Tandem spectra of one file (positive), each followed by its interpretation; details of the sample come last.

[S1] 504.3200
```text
[93.0694, 10] C7H9+
[95.0854, 15] C7H11+
[100.1117, 24]
[101.8616, 4]
[107.0855, 5] C8H11+
[109.1005, 9] C8H13+
[121.1004, 9] C9H13+
[121.1112, 4]
[123.0797, 6] C8H11O+
[136.9039, 4]
[145.1006, 5] C11H13+
[149.0441, 6]
[157.0579, 4]
[174.1263, 13] C12H16N+
[220.7579, 4]
[222.0361, 4]
[319.1053, 6]
[363.2878, 100]
[375.1705, 58] C21H28O4P+
[431.2317, 23] C25H36O4P+
[450.1028, 3]
[487.3017, 6]
[493.1909, 4]
[496.3668, 4]
```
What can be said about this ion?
Tentative composition C29H47NO4P+. Another ion of the same compound would help confirm this. RT 14.4 min.

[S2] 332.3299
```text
[119.0852, 76] C9H11+
[212.2364, 20] C14H30N+
[214.2520, 3] C14H32N+
[332.3300, 100] C23H42N+ precursor
```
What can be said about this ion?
Tentatively dodecyl-[(4-ethylphenyl)methyl]-dimethylazanium, CCCCCCCCCCCC[N+](C)(C)Cc1ccc(CC)cc1 or a related isomer (C23H42N, [M]+). Class: Benzene and substituted derivatives. RT 14.6 min.
Possible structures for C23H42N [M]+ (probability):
  dodecyl-[(4-ethylphenyl)methyl]-dimethylazanium, CCCCCCCCCCCC[N+](C)(C)Cc1ccc(CC)cc1 (0.42)
  other (0.58)

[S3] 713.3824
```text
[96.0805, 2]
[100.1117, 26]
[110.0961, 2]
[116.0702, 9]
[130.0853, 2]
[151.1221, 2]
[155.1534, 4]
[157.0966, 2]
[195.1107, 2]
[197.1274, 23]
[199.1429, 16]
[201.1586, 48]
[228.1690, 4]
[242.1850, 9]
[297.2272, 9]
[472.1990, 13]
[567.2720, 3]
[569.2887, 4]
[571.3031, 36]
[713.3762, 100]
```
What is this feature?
Fragments with one fitting formula: 155.1534 C9H19N2+, 116.0702 C5H10NO2+, 100.1117 C6H14N+. No formula scored well. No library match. RT 14.2 min.

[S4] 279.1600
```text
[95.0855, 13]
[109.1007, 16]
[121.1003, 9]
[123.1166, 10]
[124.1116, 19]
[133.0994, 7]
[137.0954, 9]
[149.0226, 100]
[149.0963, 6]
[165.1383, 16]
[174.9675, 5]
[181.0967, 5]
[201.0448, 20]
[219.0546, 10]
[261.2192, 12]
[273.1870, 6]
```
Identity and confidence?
Fragments with one fitting formula: 165.1383 C10H17N2+, 149.0963 C10H13O+, 124.1116 C8H14N+, 123.1166 C9H15+, 121.1003 C9H13+, 109.1007 C8H13+, 95.0855 C7H11+. No formula scored well. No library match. RT 14.5 min.

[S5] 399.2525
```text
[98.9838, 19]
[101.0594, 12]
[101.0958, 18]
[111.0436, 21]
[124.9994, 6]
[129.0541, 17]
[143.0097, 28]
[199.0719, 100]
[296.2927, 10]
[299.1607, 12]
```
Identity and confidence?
Fragments with one fitting formula: 101.0958 C6H13O+, 101.0594 C5H9O2+. No formula scored well. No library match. RT 14.2 min.

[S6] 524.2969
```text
[95.0852, 5] C7H11+
[98.9836, 3]
[100.1117, 3]
[104.1064, 6] C5H14NO+
[106.0495, 74] C3H8NO3+
[120.9652, 6]
[121.1006, 3]
[155.0096, 13] C3H8O5P+
[173.0202, 4]
[184.0725, 15] C5H15NO4P+
[265.2513, 8] C18H33O+
[339.2881, 85] C21H39O3+
[352.2827, 4] C21H38NO3+
[361.2755, 6]
[383.2547, 6] C18H40O6P+
[401.2663, 4]
[463.2205, 15]
[481.2299, 100]
```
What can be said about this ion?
Ion formula C24H47NO9P+; adduct and structure open. Class: Glycerophospholipids. RT 14.3 min.

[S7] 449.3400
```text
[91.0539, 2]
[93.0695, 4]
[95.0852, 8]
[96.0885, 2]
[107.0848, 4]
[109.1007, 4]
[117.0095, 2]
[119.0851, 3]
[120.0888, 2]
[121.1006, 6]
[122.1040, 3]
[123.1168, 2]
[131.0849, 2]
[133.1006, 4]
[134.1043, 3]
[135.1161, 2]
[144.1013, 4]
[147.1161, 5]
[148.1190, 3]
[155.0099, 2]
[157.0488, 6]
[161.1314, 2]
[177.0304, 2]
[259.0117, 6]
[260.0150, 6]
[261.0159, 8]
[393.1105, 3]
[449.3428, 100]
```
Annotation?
Fragments with one fitting formula: 161.1314 C12H17+, 147.1161 C11H15+, 135.1161 C10H15+, 133.1006 C10H13+, 131.0849 C10H11+, 123.1168 C9H15+, 121.1006 C9H13+, 119.0851 C9H11+, 109.1007 C8H13+, 107.0848 C8H11+, 95.0852 C7H11+, 93.0695 C7H9+, 91.0539 C7H7+. No formula scored well. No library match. RT 13.9 min.

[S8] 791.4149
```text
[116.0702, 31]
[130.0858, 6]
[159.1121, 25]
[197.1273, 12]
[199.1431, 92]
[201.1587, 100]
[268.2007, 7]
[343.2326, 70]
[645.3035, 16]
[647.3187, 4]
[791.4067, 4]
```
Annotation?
Fragments with one fitting formula: 130.0858 C6H12NO2+, 116.0702 C5H10NO2+. No formula scored well. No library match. RT 14.1 min.

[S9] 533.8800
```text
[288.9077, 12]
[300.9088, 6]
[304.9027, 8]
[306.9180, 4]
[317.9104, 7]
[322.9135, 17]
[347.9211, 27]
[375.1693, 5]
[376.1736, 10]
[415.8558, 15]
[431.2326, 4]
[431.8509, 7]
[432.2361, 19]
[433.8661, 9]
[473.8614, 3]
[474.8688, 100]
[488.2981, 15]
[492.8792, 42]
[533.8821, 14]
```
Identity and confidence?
Reads as inorganic or metal-containing ion. RT 14.5 min.

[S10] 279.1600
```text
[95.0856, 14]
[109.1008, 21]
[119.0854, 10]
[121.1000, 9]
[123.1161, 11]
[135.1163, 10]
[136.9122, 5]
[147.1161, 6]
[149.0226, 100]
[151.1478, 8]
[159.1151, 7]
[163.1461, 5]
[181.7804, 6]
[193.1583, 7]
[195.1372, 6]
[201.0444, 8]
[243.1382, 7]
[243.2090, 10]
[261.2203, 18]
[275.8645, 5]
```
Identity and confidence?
Fragments with one fitting formula: 151.1478 C11H19+, 147.1161 C11H15+, 135.1163 C10H15+, 123.1161 C9H15+, 121.1000 C9H13+, 119.0854 C9H11+, 109.1008 C8H13+, 95.0856 C7H11+. Candidate ion formulas, none certain: C13H27O4S+, score 0.10. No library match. RT 13.4 min.

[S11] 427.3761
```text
[101.0593, 67] C5H9O2+
[111.0436, 100] C6H7O2+
[129.0541, 38] C6H9O3+
[156.9306, 4]
[179.0222, 5]
[181.0954, 6]
[203.0929, 4]
[210.1478, 4]
[274.7579, 5]
[307.1212, 4]
[309.8965, 4]
[312.9232, 7]
[407.7715, 4]
```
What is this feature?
Ion C26H51O4+, likely [M+H]+ of C26H50O4; structure open. Class: Fatty Acyls. RT 14.7 min.
Possible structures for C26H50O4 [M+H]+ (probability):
  bis(8-methylnonyl) hexanedioate, CC(C)CCCCCCCOC(=O)CCCCC(=O)OCCCCCCCC(C)C (0.21)
  didecyl hexanedioate, CCCCCCCCCCOC(=O)CCCCC(=O)OCCCCCCCCCC (0.08)
  bis(5-methyl-2-propan-2-ylhexyl) hexanedioate, CC(C)CCC(COC(=O)CCCCC(=O)OCC(CCC(C)C)C(C)C)C(C)C (0.03)
  other (0.68)

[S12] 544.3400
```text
[104.1066, 53] C5H14NO+
[184.0724, 100] C5H15NO4P+
[526.3269, 11] C28H49NO6P+
[544.3373, 31] C28H51NO7P+ precursor
```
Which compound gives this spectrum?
Likely the lipid LPC 20:4 (C28H50NO7P, [M+H]+). RT 14.4 min.

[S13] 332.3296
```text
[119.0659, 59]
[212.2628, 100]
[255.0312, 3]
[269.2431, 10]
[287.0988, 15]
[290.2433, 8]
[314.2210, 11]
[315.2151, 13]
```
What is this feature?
Ion formula C23H42N+; adduct and structure open. This scan alone may not settle the call. Much of the strong signal is not assigned to this ion. RT 13.5 min.

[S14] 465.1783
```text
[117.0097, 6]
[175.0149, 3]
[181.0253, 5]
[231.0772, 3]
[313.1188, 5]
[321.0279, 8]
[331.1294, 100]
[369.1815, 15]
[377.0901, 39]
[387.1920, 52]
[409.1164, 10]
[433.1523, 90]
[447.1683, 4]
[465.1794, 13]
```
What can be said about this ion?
Precursor loses CH4O to 433.1523. Candidate ion formulas, none certain: C20H35O8P2+, score 0.54. If right, neutral C20H34O8P2, [M+H]+. If C20H35O8P2+: assigned ions: 447.1683 C20H33O7P2+, 433.1523 C19H31O7P2+, 409.1164 C16H27O8P2+, 377.0901 C15H23O7P2+, 369.1815 C19H30O5P+, 321.0279 C11H15O7P2+, 313.1188 C15H22O5P+, 181.0253 C5H10O5P+. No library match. RT 14.6 min.

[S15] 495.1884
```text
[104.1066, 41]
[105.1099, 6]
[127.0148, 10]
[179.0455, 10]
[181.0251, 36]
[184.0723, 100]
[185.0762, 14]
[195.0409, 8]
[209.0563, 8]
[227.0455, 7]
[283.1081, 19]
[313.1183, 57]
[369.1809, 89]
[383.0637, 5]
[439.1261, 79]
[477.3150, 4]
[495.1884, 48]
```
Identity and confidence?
Precursor loses C4H8 to 439.1261. Fragments with one fitting formula: 104.1066 C5H14NO+. No formula scored well. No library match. RT 13.5 min.

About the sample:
Sample origin: Mus musculus
Instrument: LTQ Orbitrap Velos
Method: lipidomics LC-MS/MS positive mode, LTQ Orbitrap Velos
Time: 1 days
Material: lung
Title: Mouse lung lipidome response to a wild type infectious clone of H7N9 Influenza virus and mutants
